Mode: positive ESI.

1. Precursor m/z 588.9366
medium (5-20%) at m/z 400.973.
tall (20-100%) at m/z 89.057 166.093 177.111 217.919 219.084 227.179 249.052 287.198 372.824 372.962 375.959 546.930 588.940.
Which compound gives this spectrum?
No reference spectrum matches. Formula: undetermined. Elutes at 5.8 min.

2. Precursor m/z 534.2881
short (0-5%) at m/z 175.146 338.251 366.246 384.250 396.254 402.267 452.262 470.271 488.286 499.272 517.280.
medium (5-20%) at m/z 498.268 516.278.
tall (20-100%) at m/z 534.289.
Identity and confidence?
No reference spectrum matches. Formula: undetermined. Neutral losses: H2O to 516.278, 2 H2O to 498.268, CH2O2 + H2O to 470.271. Elutes at 5.6 min.

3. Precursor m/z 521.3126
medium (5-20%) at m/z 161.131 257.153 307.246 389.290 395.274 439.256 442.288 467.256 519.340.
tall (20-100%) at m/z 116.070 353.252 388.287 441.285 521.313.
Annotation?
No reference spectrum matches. Formula: undetermined. Fragments with one fitting formula: 161.131 C12H17+, 116.070 C5H10NO2+. Elutes at 5.2 min.

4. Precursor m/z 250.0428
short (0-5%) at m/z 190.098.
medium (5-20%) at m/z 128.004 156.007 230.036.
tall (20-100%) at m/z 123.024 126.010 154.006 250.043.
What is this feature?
C13H10ClFNO+; most likely C13H9ClFNO as [M+H]+. No structure assigned. Elutes at 5.5 min.

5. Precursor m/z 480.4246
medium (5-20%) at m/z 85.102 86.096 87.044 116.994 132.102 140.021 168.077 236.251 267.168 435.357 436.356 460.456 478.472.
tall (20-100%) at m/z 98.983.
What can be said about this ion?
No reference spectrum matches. Formula: undetermined. Fragments with one fitting formula: 132.102 C6H14NO2+, 87.044 C4H7O2+, 86.096 C5H12N+. Elutes at 9.1 min.

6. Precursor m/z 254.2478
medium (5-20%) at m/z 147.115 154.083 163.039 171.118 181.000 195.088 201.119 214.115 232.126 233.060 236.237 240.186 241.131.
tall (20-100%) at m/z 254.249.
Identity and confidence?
Ion formula probably C16H32NO+. Elutes at 5.3 min.

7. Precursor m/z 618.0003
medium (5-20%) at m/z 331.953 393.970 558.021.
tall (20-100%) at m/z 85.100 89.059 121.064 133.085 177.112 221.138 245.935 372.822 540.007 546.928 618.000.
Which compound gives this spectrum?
Reads as inorganic or metal-containing ion. This scan alone may not settle the call. Confidence 0.78. Elutes at 6.2 min.

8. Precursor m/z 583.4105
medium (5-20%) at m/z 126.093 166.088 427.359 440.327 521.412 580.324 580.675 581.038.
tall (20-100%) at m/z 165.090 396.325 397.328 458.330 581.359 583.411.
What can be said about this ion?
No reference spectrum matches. Formula: undetermined. Elutes at 6.1 min.

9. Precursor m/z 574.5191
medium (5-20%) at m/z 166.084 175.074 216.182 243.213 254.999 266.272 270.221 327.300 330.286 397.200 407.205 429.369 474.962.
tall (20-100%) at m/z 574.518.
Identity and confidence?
Ion formula probably C35H69NNaO3+. This ion alone may not settle the call. Elutes at 10.2 min.

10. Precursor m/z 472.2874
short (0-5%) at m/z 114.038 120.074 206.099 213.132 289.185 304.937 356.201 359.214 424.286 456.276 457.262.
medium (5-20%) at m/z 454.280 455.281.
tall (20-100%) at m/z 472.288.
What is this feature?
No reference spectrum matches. Formula: undetermined. Elutes at 6.1 min.

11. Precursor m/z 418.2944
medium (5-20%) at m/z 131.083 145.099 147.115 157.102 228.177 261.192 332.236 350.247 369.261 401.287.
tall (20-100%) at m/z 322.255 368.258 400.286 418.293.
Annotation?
The ion is C25H40NO4+. This scan alone may not settle the call. Elutes at 5.9 min.

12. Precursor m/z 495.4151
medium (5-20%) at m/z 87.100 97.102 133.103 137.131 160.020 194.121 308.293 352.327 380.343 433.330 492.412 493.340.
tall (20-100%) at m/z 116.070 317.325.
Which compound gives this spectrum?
Ion formula probably C29H55N2O4+. Confidence 0.85. Elutes at 8.0 min.
Assigned peaks: 380.343 C28H44+•; 308.293 C20H38NO+; 137.131 C10H17+; 116.070 C5H10NO2+; 97.102 C7H13+
Structure candidates for C29H54N2O4 [M+H]+, most likely first: Calothrixamide B, CCCCCCC(C)C(CCCCCCCCC(C)C=CC=C(C)C(=O)NC(C)CO)OC(N)=O, p=7%; CCCCCCCCCCCCCCCCCC(=O)NC(CC(C)C)C(=O)N1CCCC1C(=O)O (in silico), p=3%; something else, p=90%

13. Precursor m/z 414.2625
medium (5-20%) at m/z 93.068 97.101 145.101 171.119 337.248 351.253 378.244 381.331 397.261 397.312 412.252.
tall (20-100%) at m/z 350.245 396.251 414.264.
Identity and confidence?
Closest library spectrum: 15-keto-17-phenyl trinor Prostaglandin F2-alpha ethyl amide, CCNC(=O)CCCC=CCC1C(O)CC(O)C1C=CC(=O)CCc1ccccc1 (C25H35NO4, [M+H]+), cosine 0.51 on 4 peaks; too weak to name it. Formula: undetermined. Neutral losses: H2O to 396.251, CH2O2 + H2O to 350.245. Fragments with one fitting formula: 145.101 C11H13+, 97.101 C7H13+. Elutes at 5.4 min.

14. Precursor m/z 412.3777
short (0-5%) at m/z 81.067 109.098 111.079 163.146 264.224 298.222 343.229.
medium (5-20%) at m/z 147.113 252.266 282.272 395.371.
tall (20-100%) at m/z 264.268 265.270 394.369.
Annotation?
Tentatively the lipid Cer 25:1;O2 (C25H49NO3, [M+H]+). Confidence 0.65. Elutes at 7.6 min.
Assigned peaks: 394.369 C25H48NO2+ (loss of H2O); 264.268 C18H34N+; 252.266 C17H34N+

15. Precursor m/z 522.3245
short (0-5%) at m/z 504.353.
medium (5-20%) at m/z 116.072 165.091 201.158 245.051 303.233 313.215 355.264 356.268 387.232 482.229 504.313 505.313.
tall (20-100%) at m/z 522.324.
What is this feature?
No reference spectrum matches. Formula: undetermined. Neutral losses: H2O to 504.313. Elutes at 5.5 min.

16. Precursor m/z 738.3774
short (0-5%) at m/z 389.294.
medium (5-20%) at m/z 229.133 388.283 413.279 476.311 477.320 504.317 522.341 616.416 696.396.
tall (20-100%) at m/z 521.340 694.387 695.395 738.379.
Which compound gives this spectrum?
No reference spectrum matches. Formula: undetermined. Neutral losses: CO2 to 694.387. Elutes at 5.6 min.

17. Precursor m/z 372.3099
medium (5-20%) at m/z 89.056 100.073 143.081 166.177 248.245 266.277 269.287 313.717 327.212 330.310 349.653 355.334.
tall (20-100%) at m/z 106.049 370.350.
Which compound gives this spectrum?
Ion formula probably C21H42NO4+. Elutes at 7.2 min.

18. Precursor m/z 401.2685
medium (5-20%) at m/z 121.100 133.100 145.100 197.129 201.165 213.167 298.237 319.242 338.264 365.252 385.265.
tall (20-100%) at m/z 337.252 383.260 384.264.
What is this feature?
The ion is C25H37O4+. This scan alone may not settle the call. Elutes at 5.4 min.

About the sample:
Sample origin: Homo sapiens
MS platform: maXis impact HD
Study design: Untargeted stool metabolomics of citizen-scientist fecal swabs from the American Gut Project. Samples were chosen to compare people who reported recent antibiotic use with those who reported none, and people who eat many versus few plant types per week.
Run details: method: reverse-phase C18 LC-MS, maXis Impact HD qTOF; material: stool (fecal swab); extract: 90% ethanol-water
Data set: American Gut Phase 1 - Metabolomics
MassIVE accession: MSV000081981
